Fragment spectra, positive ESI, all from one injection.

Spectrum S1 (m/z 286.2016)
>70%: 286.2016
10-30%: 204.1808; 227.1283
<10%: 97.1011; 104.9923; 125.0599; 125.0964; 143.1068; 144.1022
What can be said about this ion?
Losses from the precursor: C3H9N to 227.1283. Low-mass fragments fit 144.1022 C7H14NO2+, 125.0964 C8H13O+, 97.1011 C7H13+. Formula: undetermined. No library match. tR 2.8 min.

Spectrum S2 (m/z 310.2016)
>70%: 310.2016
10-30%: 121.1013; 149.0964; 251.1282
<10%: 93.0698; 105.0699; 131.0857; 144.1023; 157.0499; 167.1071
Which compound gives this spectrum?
Best ion formula, uncertain: C17H28NO4+. Class: Fatty Acyls. (p = 0.75). tR 2.8 min.
Peak formulas, by exact mass: 310.2016 C17H28NO4+ precursor; 251.1282 C14H19O4+ (C3H9N lost); 167.1071 C10H15O2+; 157.0499 C7H9O4+; 149.0964 C10H13O+; 144.1023 C7H14NO2+; 131.0857 C10H11+; 121.1013 C9H13+; 105.0699 C8H9+; 93.0698 C7H9+

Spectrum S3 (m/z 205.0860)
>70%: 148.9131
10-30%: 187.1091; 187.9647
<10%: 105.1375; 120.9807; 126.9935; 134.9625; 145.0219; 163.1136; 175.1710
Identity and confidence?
Best ion formula, uncertain: C12H13O3+. A better scan would help confirm this. Some main peaks are unassigned, so the spectrum may be mixed. tR 3.1 min.

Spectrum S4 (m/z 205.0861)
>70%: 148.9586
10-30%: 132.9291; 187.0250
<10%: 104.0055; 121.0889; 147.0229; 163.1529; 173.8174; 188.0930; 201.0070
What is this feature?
The ion is C12H13O3+. A better scan would help confirm this. Some main peaks are unassigned, so the spectrum may be mixed. tR 3.3 min.

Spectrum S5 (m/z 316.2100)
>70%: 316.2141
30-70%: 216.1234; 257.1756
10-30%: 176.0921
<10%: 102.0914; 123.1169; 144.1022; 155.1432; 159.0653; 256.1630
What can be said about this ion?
Low-mass fragments fit 159.0653 C7H11O4+, 123.1169 C9H15+, 102.0914 C5H12NO+. Formula: undetermined. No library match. tR 3.3 min.

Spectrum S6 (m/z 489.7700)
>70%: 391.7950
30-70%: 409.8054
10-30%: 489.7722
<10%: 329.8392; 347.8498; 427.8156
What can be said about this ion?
Likely inorganic or metal-containing ion. (p = 0.80). tR 3.3 min.

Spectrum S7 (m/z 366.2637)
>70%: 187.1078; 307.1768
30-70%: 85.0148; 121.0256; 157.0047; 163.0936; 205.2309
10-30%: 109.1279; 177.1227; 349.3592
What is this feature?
Best ion formula, uncertain: C21H36NO4+. Some main peaks are unassigned, so the spectrum may be mixed. tR 3.6 min.

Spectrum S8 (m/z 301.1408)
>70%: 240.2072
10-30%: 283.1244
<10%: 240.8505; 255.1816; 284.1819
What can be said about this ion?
Best ion formula, uncertain: C16H22NaO4+. A better scan would help confirm this. Some main peaks are unassigned, so the spectrum may be mixed. tR 3.7 min.

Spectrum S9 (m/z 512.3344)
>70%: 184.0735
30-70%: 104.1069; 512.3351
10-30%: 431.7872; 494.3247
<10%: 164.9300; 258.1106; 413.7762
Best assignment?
A weak lead: LPC 16:0;O, C24H50NO8P, [M+H]+. (p = 0.99). tR 3.7 min.
Peak formulas, by exact mass: 512.3351 C24H51NO8P+ precursor; 494.3247 C24H49NO7P+ (H2O lost); 184.0735 C5H15NO4P+; 104.1069 C5H14NO+

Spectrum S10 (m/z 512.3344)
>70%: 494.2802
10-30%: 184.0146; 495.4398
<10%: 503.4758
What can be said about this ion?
The ion is C24H51NO8P+. A better scan would help confirm this. Some main peaks are unassigned, so the spectrum may be mixed. tR 3.8 min.

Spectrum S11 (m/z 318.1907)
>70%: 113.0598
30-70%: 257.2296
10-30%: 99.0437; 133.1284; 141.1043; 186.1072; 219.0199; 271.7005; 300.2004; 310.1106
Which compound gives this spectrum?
Best ion formula, uncertain: C15H28NO6+. tR 3.8 min.

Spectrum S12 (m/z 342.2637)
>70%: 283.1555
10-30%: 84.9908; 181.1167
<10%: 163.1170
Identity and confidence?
Best ion formula, uncertain: C19H36NO4+. A better scan would help confirm this. Some main peaks are unassigned, so the spectrum may be mixed. tR 3.9 min.

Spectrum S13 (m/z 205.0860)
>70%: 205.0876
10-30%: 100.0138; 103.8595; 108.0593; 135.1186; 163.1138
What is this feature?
Best ion formula, uncertain: C12H13O3+. A better scan would help confirm this. tR 3.9 min.

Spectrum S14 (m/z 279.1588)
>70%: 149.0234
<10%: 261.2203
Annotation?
Tentatively Dibutyl phthalate, CCCCOC(=O)c1ccccc1C(=O)OCCCC or a related isomer (C16H22O4, [M+H]+). (p = 0.52). tR 4.0 min.
Peak formulas, by exact mass: 149.0234 C8H5O3+
Chance of each structure for C16H22O4 [M+H]+: 0.52 Dibutyl phthalate, CCCCOC(=O)c1ccccc1C(=O)OCCCC; 0.07 Diisobutyl phthalate, CC(C)COC(=O)c1ccccc1C(=O)OCC(C)C; 0.05 MEHP, CCCCC(CC)COC(=O)c1ccccc1C(=O)O; 0.36 other

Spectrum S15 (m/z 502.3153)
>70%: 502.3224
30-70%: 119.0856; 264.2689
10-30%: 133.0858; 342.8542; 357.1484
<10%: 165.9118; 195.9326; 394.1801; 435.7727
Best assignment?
Low-mass fragments fit 133.0858 C6H13O3+, 119.0856 C9H11+. Possible markers: 133.0858 (polyethylene glycol unit). Formula: undetermined. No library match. tR 4.2 min.

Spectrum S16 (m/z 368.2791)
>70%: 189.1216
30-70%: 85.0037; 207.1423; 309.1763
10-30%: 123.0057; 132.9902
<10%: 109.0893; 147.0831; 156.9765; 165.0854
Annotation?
Best ion formula, uncertain: C21H38NO4+. Some main peaks are unassigned, so the spectrum may be mixed. tR 4.2 min.

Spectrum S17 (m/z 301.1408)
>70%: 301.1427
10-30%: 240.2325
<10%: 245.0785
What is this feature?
The ion is C16H22NaO4+. Another ion of the same compound would help confirm this. tR 4.3 min.

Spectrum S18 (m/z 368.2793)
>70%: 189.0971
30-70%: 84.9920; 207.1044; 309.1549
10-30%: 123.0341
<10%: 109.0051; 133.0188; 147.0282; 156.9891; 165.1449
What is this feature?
Best ion formula, uncertain: C21H38NO4+. Some main peaks are unassigned, so the spectrum may be mixed. tR 4.4 min.

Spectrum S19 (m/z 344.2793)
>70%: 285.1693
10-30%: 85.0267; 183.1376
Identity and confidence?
Best ion formula, uncertain: C19H38NO4+. A better scan would help confirm this. Some main peaks are unassigned, so the spectrum may be mixed. tR 4.4 min.

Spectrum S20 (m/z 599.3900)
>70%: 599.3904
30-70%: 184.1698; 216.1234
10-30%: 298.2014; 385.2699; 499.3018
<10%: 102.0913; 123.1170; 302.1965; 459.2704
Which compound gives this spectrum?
Low-mass fragments fit 123.1170 C9H15+, 102.0913 C5H12NO+. Ranked ion formulas (unconfirmed): C31H55N2O9+, score 0.35. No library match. tR 4.5 min.

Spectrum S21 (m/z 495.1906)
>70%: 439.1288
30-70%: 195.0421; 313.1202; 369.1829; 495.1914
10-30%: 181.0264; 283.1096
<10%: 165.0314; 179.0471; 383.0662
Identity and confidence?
Losses from the precursor: C4H8 to 439.1288. Ranked ion formulas (unconfirmed): C21H37O9P2+, score 0.78. The first would be C21H36O9P2 as [M+H]+. Under C21H37O9P2+: peaks explained: 439.1288 C17H29O9P2+, 383.0662 C13H21O9P2+, 369.1829 C19H30O5P+, 313.1202 C15H22O5P+, 283.1096 C14H20O4P+, 195.0421 C6H12O5P+, 181.0264 C5H10O5P+, 179.0471 C6H12O4P+, 165.0314 C5H10O4P+. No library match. tR 4.6 min.

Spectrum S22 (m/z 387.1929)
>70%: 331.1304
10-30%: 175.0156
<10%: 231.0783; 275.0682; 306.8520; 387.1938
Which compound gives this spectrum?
Losses from the precursor: C4H8 to 331.1304. Ranked ion formulas (unconfirmed): C19H32O6P+, score 0.29. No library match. tR 4.8 min.

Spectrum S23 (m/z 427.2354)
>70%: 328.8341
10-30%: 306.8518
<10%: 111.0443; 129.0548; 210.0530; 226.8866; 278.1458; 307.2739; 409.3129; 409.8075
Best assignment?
Low-mass fragments fit 129.0548 C6H9O3+, 111.0443 C6H7O2+. Formula: undetermined. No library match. tR 4.9 min.

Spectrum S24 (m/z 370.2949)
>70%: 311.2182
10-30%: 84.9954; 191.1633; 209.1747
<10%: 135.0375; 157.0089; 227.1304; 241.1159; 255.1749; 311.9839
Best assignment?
Best ion formula, uncertain: C21H40NO4+. Some main peaks are unassigned, so the spectrum may be mixed. tR 5.0 min.

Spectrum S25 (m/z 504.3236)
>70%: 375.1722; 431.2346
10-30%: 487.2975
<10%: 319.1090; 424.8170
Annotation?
Best ion formula, uncertain: C29H47NO4P+. (p = 0.59). tR 5.0 min.
Peak formulas, by exact mass: 487.2975 C29H44O4P+ (NH3 lost); 431.2346 C25H36O4P+ (C4H11N lost); 375.1722 C21H28O4P+; 319.1090 C17H20O4P+
Chance of each structure for C29H43O4P [M+NH4]+: 0.47 CC(C)(C)c1cc2c(c(C(C)(C)C)c1)OP(=O)(O)Oc1c(cc(C(C)(C)C)cc1C(C)(C)C)C2; 0.53 other

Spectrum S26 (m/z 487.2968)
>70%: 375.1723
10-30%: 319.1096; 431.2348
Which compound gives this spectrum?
Tentatively CC(C)(C)c1cc2c(c(C(C)(C)C)c1)OP(=O)(O)Oc1c(cc(C(C)(C)C)cc1C(C)(C)C)C2 (C29H43O4P, [M+H]+). (p = 0.53). tR 5.1 min.
Peak formulas, by exact mass: 431.2348 C25H36O4P+ (C4H8 lost); 375.1723 C21H28O4P+; 319.1096 C17H20O4P+
Chance of each structure for C29H43O4P [M+H]+: 0.53 CC(C)(C)c1cc2c(c(C(C)(C)C)c1)OP(=O)(O)Oc1c(cc(C(C)(C)C)cc1C(C)(C)C)C2; 0.04 CC(C)(C)c1ccc2c(C(C)(C)C)c1Cc1c(C(C)(C)C)ccc(c1C(C)(C)C)OP(=O)(O)O2; 0.04 COP1(=O)Oc2c(cc(C(C)(C)C)cc2C(C)(C)C)-c2cc(C(C)(C)C)cc(C(C)(C)C)c2O1; 0.04 CC(C)(C)c1cc2c(c(C(C)(C)C)c1)Cc1c(cc(C(C)(C)C)cc1C(C)(C)C)OP(=O)(O)O2; 0.35 other

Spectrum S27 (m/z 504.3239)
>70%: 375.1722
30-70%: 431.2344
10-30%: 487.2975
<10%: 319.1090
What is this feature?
Best ion formula, uncertain: C29H47NO4P+. (p = 0.59). tR 5.2 min.
Peak formulas, by exact mass: 487.2975 C29H44O4P+ (NH3 lost); 431.2344 C25H36O4P+ (C4H11N lost); 375.1722 C21H28O4P+; 319.1090 C17H20O4P+
Chance of each structure for C29H43O4P [M+NH4]+: 0.47 CC(C)(C)c1cc2c(c(C(C)(C)C)c1)OP(=O)(O)Oc1c(cc(C(C)(C)C)cc1C(C)(C)C)C2; 0.53 other

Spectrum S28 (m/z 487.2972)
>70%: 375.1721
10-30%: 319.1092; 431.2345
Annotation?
Tentatively CC(C)(C)c1cc2c(c(C(C)(C)C)c1)OP(=O)(O)Oc1c(cc(C(C)(C)C)cc1C(C)(C)C)C2 (C29H43O4P, [M+H]+). (p = 0.54). tR 5.2 min.
Peak formulas, by exact mass: 431.2345 C25H36O4P+ (C4H8 lost); 375.1721 C21H28O4P+; 319.1092 C17H20O4P+
Chance of each structure for C29H43O4P [M+H]+: 0.54 CC(C)(C)c1cc2c(c(C(C)(C)C)c1)OP(=O)(O)Oc1c(cc(C(C)(C)C)cc1C(C)(C)C)C2; 0.04 CC(C)(C)c1ccc2c(C(C)(C)C)c1Cc1c(C(C)(C)C)ccc(c1C(C)(C)C)OP(=O)(O)O2; 0.04 COP1(=O)Oc2c(cc(C(C)(C)C)cc2C(C)(C)C)-c2cc(C(C)(C)C)cc(C(C)(C)C)c2O1; 0.04 CC(C)(C)c1cc2c(c(C(C)(C)C)c1)Cc1c(cc(C(C)(C)C)cc1C(C)(C)C)OP(=O)(O)O2; 0.34 other

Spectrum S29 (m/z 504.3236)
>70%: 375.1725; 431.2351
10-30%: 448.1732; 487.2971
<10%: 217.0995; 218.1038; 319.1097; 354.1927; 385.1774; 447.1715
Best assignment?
Best ion formula, uncertain: C29H47NO4P+. (p = 0.59). tR 5.4 min.
Peak formulas, by exact mass: 487.2971 C29H44O4P+ (NH3 lost); 431.2351 C25H36O4P+ (C4H11N lost); 375.1725 C21H28O4P+; 319.1097 C17H20O4P+; 217.0995 C10H18O3P+
Chance of each structure for C29H43O4P [M+NH4]+: 0.47 CC(C)(C)c1cc2c(c(C(C)(C)C)c1)OP(=O)(O)Oc1c(cc(C(C)(C)C)cc1C(C)(C)C)C2; 0.53 other

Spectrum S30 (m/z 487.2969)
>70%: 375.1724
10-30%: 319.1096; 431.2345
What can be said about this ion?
Tentatively CC(C)(C)c1cc2c(c(C(C)(C)C)c1)OP(=O)(O)Oc1c(cc(C(C)(C)C)cc1C(C)(C)C)C2 (C29H43O4P, [M+H]+). Class: Organic phosphoric acids and derivatives. (p = 0.53). tR 5.5 min.
Peak formulas, by exact mass: 431.2345 C25H36O4P+ (C4H8 lost); 375.1724 C21H28O4P+; 319.1096 C17H20O4P+
Chance of each structure for C29H43O4P [M+H]+: 0.53 CC(C)(C)c1cc2c(c(C(C)(C)C)c1)OP(=O)(O)Oc1c(cc(C(C)(C)C)cc1C(C)(C)C)C2; 0.04 CC(C)(C)c1ccc2c(C(C)(C)C)c1Cc1c(C(C)(C)C)ccc(c1C(C)(C)C)OP(=O)(O)O2; 0.04 COP1(=O)Oc2c(cc(C(C)(C)C)cc2C(C)(C)C)-c2cc(C(C)(C)C)cc(C(C)(C)C)c2O1; 0.04 CC(C)(C)c1cc2c(c(C(C)(C)C)c1)Cc1c(cc(C(C)(C)C)cc1C(C)(C)C)OP(=O)(O)O2; 0.35 other

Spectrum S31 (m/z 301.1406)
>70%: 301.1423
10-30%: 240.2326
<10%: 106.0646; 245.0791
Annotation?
Best ion formula, uncertain: C16H22NaO4+. tR 5.6 min.

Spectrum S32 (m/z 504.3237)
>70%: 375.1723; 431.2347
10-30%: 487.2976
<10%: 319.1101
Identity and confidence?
Best ion formula, uncertain: C29H47NO4P+. (p = 0.59). tR 5.8 min.
Peak formulas, by exact mass: 487.2976 C29H44O4P+ (NH3 lost); 431.2347 C25H36O4P+ (C4H11N lost); 375.1723 C21H28O4P+; 319.1101 C17H20O4P+
Chance of each structure for C29H43O4P [M+NH4]+: 0.47 CC(C)(C)c1cc2c(c(C(C)(C)C)c1)OP(=O)(O)Oc1c(cc(C(C)(C)C)cc1C(C)(C)C)C2; 0.53 other

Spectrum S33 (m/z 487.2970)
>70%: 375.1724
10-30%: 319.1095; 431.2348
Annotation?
Tentatively CC(C)(C)c1cc2c(c(C(C)(C)C)c1)OP(=O)(O)Oc1c(cc(C(C)(C)C)cc1C(C)(C)C)C2 (C29H43O4P, [M+H]+). (p = 0.53). tR 5.8 min.
Peak formulas, by exact mass: 431.2348 C25H36O4P+ (C4H8 lost); 375.1724 C21H28O4P+; 319.1095 C17H20O4P+
Chance of each structure for C29H43O4P [M+H]+: 0.53 CC(C)(C)c1cc2c(c(C(C)(C)C)c1)OP(=O)(O)Oc1c(cc(C(C)(C)C)cc1C(C)(C)C)C2; 0.04 CC(C)(C)c1ccc2c(C(C)(C)C)c1Cc1c(C(C)(C)C)ccc(c1C(C)(C)C)OP(=O)(O)O2; 0.04 COP1(=O)Oc2c(cc(C(C)(C)C)cc2C(C)(C)C)-c2cc(C(C)(C)C)cc(C(C)(C)C)c2O1; 0.04 CC(C)(C)c1cc2c(c(C(C)(C)C)c1)Cc1c(cc(C(C)(C)C)cc1C(C)(C)C)OP(=O)(O)O2; 0.35 other

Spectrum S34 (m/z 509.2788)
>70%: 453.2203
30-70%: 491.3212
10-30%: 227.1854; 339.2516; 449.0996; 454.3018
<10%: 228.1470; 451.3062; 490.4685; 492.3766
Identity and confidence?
Best ion formula, uncertain: C29H43NaO4P+. Another ion of the same compound would help confirm this. tR 5.9 min.

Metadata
Source: Homo sapiens
MS platform: LTQ Velos ETD
Study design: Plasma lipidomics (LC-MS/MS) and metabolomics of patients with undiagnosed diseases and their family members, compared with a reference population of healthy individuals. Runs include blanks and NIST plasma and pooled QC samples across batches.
Material: blood plasma
Clinical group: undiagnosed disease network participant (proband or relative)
Method: LC-MS/MS lipidomics, positive mode
Study: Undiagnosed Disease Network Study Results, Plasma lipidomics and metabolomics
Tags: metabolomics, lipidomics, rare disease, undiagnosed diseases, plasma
